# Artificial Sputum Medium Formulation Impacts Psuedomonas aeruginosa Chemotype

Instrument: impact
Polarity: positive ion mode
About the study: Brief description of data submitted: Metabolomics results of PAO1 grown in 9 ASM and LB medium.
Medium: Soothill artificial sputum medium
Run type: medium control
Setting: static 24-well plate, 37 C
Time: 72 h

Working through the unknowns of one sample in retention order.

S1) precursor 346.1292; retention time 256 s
300.0859 : 100 (C16H14NO5+)
286.1072 : 53 (C16H16NO4+)
282.0775 : 21
301.0884 : 18
287.1096 : 10
198.0913 : 9 (C13H12NO+)
258.0752 : 4 (C14H12NO4+)
346.1247 : 4 (C18H20NO6+ (precursor))
214.0876 : 3
302.0907 : 3
185.0808 : 2
152.0558 : 2
244.0976 : 2
Interpretation: C18H20NO6+; most likely C18H19NO6 as [M+H]+. No structure assigned.

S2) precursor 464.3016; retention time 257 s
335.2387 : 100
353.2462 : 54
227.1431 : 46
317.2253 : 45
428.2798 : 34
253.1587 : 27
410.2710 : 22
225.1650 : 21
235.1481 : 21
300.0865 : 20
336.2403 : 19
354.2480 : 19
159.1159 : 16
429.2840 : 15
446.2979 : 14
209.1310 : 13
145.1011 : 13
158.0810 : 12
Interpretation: Tentative composition C26H42NO6+.

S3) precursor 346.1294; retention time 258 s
300.0862 : 100 (C16H14NO5+)
286.1072 : 28 (C16H16NO4+)
301.0894 : 23
282.0785 : 14
258.0762 : 6 (C14H12NO4+)
287.1063 : 5
328.1182 : 4
149.0991 : 3
298.0715 : 3
283.0792 : 3
198.0945 : 3
236.9652 : 2
139.1109 : 2
165.0567 : 2
152.0588 : 2
191.9724 : 2
122.0296 : 2
202.0591 : 2
Interpretation: C18H20NO6+; most likely C18H19NO6 as [M+H]+. No structure assigned.

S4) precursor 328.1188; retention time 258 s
284.0914 : 100 (C16H14NO4+)
282.0758 : 93 (C16H12NO4+)
283.0795 : 14
285.0931 : 9
254.0798 : 5 (C15H12NO3+)
198.0918 : 3
184.0728 : 3
300.0847 : 3
228.1028 : 2
299.0745 : 2
185.0822 : 2
211.0980 : 2
255.0840 : 2
200.1059 : 2
Interpretation: C18H18NO5+; most likely C18H17NO5 as [M+H]+. No structure assigned.

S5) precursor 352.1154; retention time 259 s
352.1155 : 100 (C18H19NNaO5+ (precursor))
334.1049 : 38 (C18H17NNaO4+)
324.0863 : 6
312.1219 : 6
335.1061 : 6
151.0443 : 4
350.0941 : 4
304.0328 : 3
189.0212 : 3
282.0733 : 3 (C14H13NNaO4+)
305.0369 : 2
160.0714 : 2
267.1082 : 2
308.9591 : 2
161.0150 : 2
173.0437 : 2 (C7H9O5+)
307.0943 : 2 (C17H16NaO4+)
119.0499 : 2 (C8H7O+)
Interpretation: The ion is C18H19NNaO5+. This scan alone may not settle the call.

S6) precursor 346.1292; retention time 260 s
300.0863 : 100 (C16H14NO5+)
286.1080 : 44 (C16H16NO4+)
301.0919 : 29
282.0750 : 26 (C16H12NO4+)
298.0762 : 12
198.0944 : 11
152.0590 : 10
225.0970 : 9
321.0787 : 9
266.0821 : 9 (C16H12NO3+)
258.1188 : 8
130.0876 : 8
287.1136 : 8
225.0688 : 7
227.0596 : 6
234.1405 : 6
190.0558 : 6
205.1049 : 5
Interpretation: C18H20NO6+; most likely C18H19NO6 as [M+H]+. No structure assigned. This scan alone may not settle the call.

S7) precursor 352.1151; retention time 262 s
352.1152 : 100 (C18H19NNaO5+ (precursor))
334.1045 : 31 (C18H17NNaO4+)
350.1007 : 4
324.0844 : 4 (C16H15NNaO5+)
312.1238 : 3 (C18H18NO4+)
335.1076 : 3
284.0917 : 2 (C16H14NO4+)
306.0828 : 2
306.0345 : 1
282.0776 : 1
266.0828 : 1
193.0472 : 1
263.0864 : 1
307.0760 : 1
308.1316 : 1
336.1131 : 1
302.8550 : 1
304.0404 : 1
Interpretation: C18H19NNaO5+; most likely C18H19NO5 as [M+Na]+. No structure assigned.

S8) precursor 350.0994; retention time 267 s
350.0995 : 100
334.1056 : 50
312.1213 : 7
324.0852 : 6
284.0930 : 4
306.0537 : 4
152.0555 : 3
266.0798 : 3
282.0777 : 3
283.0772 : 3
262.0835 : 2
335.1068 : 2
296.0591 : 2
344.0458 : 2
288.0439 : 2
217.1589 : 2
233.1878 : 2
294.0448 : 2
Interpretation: Tentative composition C18H17NNaO5+. This scan alone may not settle the call.

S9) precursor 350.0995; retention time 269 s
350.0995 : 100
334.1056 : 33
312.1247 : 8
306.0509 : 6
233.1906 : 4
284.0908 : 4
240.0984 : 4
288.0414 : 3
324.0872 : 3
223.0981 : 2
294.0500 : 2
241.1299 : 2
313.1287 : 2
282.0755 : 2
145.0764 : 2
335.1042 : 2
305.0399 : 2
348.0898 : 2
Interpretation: Tentative composition C18H17NNaO5+.

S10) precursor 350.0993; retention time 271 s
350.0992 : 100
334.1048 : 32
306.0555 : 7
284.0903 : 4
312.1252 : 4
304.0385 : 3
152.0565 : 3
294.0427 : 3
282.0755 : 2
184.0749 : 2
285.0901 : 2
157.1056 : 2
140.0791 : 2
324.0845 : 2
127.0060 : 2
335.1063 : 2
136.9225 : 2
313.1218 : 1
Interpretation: Tentative composition C18H17NNaO5+.

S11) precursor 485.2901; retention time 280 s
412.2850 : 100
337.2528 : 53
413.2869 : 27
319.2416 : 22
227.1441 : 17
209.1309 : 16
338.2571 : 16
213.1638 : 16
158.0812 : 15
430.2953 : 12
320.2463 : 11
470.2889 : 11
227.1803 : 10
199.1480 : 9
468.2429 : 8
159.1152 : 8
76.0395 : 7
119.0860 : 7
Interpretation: Low-mass fragments fit 158.0812 C7H12NO3+, 119.0860 C9H11+, 76.0395 C2H6NO2+.

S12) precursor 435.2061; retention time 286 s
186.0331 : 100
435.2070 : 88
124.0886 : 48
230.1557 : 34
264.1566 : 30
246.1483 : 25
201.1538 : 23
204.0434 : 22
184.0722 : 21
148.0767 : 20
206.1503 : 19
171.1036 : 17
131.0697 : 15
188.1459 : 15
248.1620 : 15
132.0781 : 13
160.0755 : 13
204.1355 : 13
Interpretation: Tentative formulas, best first: C21H31N4O4S+ (score 0.21, explains 92%).

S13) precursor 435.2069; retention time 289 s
435.2070 : 100 (C21H31N4O4S+ (precursor))
186.0340 : 94
124.0867 : 63 (C6H10N3+)
204.0434 : 39
246.1482 : 27 (C15H20NO2+)
248.1645 : 25 (C15H22NO2+)
264.1565 : 23 (C13H20N4O2+•)
204.1375 : 21 (C13H18NO+)
206.1547 : 20 (C13H20NO+)
132.0817 : 17
312.1274 : 16 (C15H22NO4S+)
139.1116 : 16 (C9H15O+)
201.1496 : 15
417.1927 : 14
188.1408 : 14
131.0756 : 14
97.1031 : 13
218.1532 : 13 (C14H20NO+)
Interpretation: Tentative composition C21H31N4O4S+.

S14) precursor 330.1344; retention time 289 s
284.0922 : 100 (C16H14NO4+)
285.0947 : 18
242.1181 : 14 (C15H16NO2+)
238.0869 : 9 (C15H12NO2+)
286.0961 : 7
228.0995 : 6
257.1068 : 6
152.0580 : 4
283.0828 : 4
270.1144 : 4
200.1090 : 4
330.1359 : 4 (C18H20NO5+ (precursor))
125.0003 : 3
243.1210 : 3
259.1223 : 3
258.1130 : 3
156.0804 : 3
214.0866 : 3
Interpretation: C18H20NO5+; most likely C18H19NO5 as [M+H]+. No structure assigned. This scan alone may not settle the call.
Candidates for C18H19NO5 [M+H]+, with the chance of each: CCOC(=O)c1cn2c(cc1=O)-c1cc(OC)c(O)cc1CC2C, p=0.04; CCOC(=O)c1cn2c(cc1=O)-c1cc(C)c(O)cc1OCC2C, p=0.04; CCOC(=O)c1cn2c(cc1=O)-c1cc(O)c(OC)cc1CC2C, p=0.03; not listed, p=0.89

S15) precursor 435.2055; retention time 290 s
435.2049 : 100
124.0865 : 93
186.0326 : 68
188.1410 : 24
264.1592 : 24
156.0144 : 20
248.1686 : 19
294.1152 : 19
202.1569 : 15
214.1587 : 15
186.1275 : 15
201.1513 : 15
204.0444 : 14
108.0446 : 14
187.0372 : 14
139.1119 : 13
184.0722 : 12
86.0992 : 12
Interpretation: Low-mass fragments fit 139.1119 C9H15O+, 124.0865 C6H10N3+, 108.0446 C6H6NO+. Tentative formulas, best first: C21H31N4O4S+ (score 0.11, explains 91%).
